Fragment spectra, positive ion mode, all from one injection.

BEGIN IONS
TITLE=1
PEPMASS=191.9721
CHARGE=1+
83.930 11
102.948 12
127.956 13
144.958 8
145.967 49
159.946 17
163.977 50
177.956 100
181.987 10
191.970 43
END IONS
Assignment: Likely inorganic or metal-containing ion. Eluted at 0.0 min.

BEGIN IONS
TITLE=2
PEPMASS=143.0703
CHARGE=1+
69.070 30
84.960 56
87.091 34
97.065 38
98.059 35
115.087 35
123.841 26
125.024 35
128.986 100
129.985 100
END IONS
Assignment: Ion formula probably C7H11O3+. Eluted at 0.4 min.

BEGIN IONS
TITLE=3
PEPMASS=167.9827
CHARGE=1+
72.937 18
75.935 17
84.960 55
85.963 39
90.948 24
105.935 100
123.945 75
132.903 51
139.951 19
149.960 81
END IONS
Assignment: Likely inorganic or metal-containing ion. Eluted at 0.5 min.

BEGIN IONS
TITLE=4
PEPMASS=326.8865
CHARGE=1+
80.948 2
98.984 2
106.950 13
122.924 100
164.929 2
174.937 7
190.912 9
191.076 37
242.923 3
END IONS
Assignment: Likely inorganic or metal-containing ion. Eluted at 0.6 min.

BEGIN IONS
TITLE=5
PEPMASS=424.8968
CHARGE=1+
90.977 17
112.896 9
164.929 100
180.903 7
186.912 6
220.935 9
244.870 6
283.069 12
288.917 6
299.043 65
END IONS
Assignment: Likely inorganic or metal-containing ion. Eluted at 0.6 min.

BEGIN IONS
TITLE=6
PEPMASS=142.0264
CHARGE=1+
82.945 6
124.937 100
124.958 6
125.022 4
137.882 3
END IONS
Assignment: Ion formula probably C2H9NO4P+. Some main peaks are unassigned, so the spectrum may be mixed. Eluted at 0.6 min.

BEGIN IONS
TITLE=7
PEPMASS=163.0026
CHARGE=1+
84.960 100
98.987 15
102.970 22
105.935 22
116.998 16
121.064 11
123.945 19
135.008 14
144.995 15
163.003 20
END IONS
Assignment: Likely inorganic or metal-containing ion. Eluted at 0.7 min.

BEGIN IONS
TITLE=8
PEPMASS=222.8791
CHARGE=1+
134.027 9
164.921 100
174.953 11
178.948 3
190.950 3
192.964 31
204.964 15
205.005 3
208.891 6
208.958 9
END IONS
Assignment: Likely inorganic or metal-containing ion. Eluted at 0.8 min.

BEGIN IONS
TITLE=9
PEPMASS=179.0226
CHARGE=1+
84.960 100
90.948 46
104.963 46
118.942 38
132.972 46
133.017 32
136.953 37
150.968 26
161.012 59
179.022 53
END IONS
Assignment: Likely inorganic or metal-containing ion. Eluted at 1.0 min.

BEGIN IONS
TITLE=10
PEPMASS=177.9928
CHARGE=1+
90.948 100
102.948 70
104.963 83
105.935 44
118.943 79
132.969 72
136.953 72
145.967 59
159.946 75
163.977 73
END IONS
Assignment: Likely inorganic or metal-containing ion. Eluted at 1.2 min.

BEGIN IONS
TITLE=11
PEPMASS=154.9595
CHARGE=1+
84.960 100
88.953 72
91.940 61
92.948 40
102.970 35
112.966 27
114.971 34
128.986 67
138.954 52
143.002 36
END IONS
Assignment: Likely inorganic or metal-containing ion. Eluted at 1.4 min.

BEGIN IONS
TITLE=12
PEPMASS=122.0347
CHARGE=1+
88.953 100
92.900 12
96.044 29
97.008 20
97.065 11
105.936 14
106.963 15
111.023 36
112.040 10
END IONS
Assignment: No confident match or formula. Eluted at 1.4 min.

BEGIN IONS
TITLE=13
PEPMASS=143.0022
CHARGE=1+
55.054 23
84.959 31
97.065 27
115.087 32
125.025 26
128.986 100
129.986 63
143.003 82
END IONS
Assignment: Unknown. Eluted at 1.5 min.

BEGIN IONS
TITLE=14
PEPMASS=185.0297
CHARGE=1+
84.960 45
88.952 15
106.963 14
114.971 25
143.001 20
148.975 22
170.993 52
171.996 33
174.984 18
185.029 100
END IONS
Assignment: Likely inorganic or metal-containing ion. Eluted at 1.6 min.

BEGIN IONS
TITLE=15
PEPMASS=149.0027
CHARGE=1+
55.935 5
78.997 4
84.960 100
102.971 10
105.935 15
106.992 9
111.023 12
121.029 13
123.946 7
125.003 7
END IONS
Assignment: Likely calcium adduct ion: CaC5H5N2O+. Eluted at 1.7 min.

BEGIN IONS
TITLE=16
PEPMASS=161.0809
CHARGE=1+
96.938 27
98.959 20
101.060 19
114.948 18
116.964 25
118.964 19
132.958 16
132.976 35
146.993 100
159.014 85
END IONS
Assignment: Likely formula C7H12O4 ([M+H]+, ion C7H13O4+). Some main peaks are unassigned, so the spectrum may be mixed. Eluted at 2.8 min.

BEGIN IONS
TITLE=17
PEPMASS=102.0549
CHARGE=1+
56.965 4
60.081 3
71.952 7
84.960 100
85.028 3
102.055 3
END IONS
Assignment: Ion formula C4H8NO2+; adduct and structure open. Some main peaks are unassigned, so the spectrum may be mixed. Eluted at 2.9 min.

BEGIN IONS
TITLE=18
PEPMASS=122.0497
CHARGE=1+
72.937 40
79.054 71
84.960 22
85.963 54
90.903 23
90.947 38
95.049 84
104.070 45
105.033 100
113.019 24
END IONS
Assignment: Unknown. Eluted at 3.7 min.

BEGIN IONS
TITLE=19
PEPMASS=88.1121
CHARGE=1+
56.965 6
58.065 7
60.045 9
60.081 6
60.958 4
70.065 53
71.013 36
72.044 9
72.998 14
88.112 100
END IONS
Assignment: Likely formula C5H13N ([M+H]+, ion C5H14N+). Eluted at 4.2 min.

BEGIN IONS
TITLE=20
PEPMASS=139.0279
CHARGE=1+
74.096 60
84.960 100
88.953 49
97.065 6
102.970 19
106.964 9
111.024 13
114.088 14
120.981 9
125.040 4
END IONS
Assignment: Not annotated. Eluted at 4.5 min.

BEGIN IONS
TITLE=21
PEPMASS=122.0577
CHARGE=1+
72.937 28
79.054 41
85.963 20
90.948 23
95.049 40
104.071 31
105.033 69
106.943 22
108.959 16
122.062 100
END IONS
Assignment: Ion formula C5H9NNaO+; adduct and structure open. This ion alone may not settle the call. Eluted at 4.6 min.

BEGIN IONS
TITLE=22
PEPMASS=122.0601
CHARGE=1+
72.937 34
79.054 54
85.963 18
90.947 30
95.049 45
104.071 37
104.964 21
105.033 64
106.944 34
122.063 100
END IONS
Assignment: [M+H]+ of C7H7NO; a weak lead is Benzamide, NC(=O)c1ccccc1 or something close to it. Eluted at 4.7 min.

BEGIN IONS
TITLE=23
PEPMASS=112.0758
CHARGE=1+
62.929 14
67.054 17 C5H7+ (CH3NO lost)
68.050 13 C4H6N+ (C2H4O lost)
69.045 15
70.065 13 C4H8N+ (C2H2O lost)
83.086 19
84.081 16 C5H10N+ (CO lost)
95.049 16 C6H7O+ (NH3 lost)
99.003 18
112.075 100 C6H10NO+ (precursor)
END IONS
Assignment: Ion formula C6H10NO+; adduct and structure open. Eluted at 4.7 min.

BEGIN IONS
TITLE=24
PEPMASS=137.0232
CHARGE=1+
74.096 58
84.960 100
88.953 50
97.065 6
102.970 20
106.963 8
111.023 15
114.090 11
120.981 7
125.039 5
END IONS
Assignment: No confident match or formula. Eluted at 4.7 min.

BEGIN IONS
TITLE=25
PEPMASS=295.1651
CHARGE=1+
86.096 100 C5H12N+
136.076 8 C8H10NO+
165.054 6 C9H9O3+
182.081 19 C9H12NO3+
208.881 3
236.878 3
248.900 5
254.888 3
266.911 4
295.164 10 C15H23N2O4+ (precursor)
END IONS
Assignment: [M+H]+ of C15H22N2O4; a weak lead is Ile-Tyr, CCC(C)C(N)C(=O)NC(Cc1ccc(O)cc1)C(=O)O or something close to it. A better scan would help confirm this. Eluted at 4.9 min.
Ranked candidates for C15H22N2O4 [M+H]+: H-Leu-Tyr-OH, CC(C)CC(N)C(=O)NC(Cc1ccc(O)cc1)C(=O)O 29% | Ile-Tyr, CCC(C)C(N)C(=O)NC(Cc1ccc(O)cc1)C(=O)O 24% | something else 47%

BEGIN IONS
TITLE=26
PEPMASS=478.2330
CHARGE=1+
86.096 41 C5H12N+
87.055 24 C3H7N2O+
104.053 21 C4H10NS+
130.049 19 C5H8NO3+
169.133 100 C9H17N2O+
216.098 64 C8H14N3O4+
217.082 59 C8H13N2O5+
217.137 61 C10H21N2OS+
234.108 83 C8H16N3O5+
245.132 29
END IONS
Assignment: Ion formula probably C19H36N5O7S+. Eluted at 5.0 min.

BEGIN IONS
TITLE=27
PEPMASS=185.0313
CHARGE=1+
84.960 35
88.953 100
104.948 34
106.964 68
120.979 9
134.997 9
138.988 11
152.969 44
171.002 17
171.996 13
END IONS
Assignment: Likely inorganic or metal-containing ion. Eluted at 5.1 min.

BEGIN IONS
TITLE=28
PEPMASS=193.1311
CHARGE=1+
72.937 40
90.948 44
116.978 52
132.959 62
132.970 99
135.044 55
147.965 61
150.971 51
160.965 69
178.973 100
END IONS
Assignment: Likely inorganic or metal-containing ion. Eluted at 5.3 min.

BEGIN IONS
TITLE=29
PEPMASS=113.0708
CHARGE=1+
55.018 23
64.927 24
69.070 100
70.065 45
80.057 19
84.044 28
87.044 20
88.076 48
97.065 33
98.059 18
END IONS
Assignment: Ion formula probably C5H9N2O+. Eluted at 5.5 min.

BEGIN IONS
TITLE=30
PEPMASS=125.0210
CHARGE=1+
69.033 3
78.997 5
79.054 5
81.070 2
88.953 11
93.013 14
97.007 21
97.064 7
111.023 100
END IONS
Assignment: No confident match or formula. Eluted at 5.5 min.

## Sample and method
Organism or sample type: Mus musculus
Mass spectrometer: Q Exactive HF
Sample: material: pancreatic islets
Project: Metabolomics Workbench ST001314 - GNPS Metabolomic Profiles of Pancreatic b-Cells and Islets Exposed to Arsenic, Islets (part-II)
